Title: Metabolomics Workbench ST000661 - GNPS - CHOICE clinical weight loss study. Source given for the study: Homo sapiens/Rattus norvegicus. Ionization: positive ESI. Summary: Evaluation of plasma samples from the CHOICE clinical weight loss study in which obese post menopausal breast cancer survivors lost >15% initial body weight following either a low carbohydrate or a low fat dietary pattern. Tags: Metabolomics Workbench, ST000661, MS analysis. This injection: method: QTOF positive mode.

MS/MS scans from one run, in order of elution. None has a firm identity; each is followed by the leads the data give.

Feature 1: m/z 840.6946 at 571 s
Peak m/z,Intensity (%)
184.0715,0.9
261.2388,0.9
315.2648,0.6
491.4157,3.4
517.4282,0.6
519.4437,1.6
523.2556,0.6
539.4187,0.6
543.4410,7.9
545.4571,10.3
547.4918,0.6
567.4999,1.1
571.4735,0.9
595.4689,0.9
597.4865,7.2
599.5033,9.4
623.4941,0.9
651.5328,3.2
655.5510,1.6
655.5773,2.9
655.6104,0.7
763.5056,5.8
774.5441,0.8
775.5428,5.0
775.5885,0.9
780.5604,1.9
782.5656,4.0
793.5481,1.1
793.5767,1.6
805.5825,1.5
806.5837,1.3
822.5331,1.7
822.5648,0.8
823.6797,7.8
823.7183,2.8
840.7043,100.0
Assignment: Best ion formula, uncertain: C53H92NO6+. What was isolated is the M+2 isotope of that ion. Estimated probability 0.54.

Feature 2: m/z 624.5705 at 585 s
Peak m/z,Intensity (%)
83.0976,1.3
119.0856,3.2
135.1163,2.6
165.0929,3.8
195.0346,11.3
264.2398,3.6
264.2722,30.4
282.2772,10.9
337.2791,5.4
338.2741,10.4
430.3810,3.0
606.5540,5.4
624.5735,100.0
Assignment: Best ion formula, uncertain: C42H74NO2+.

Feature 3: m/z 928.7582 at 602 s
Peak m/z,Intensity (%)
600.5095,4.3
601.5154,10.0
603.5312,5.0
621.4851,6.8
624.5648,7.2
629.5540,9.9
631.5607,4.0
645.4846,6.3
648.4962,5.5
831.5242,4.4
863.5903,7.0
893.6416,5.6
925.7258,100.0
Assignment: Best ion formula, uncertain: C57H102NO8+. This spectrum alone may not be enough to confirm it.

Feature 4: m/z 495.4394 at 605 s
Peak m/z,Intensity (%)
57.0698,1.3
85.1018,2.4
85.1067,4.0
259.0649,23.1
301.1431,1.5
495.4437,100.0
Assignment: Small ions: 85.1018 C6H13+, 57.0698 C4H9+.

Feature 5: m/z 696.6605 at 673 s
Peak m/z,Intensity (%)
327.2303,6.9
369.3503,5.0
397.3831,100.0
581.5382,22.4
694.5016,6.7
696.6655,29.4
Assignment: A weak lead: CE 20:1, C47H82O2, [M+NH4]+. A better scan would help confirm this. Estimated probability 0.72.
Peaks: 696.6655: C47H86NO2+ (precursor); 397.3831: C29H49+; 369.3503: C27H45+; 327.2303: C22H31O2+
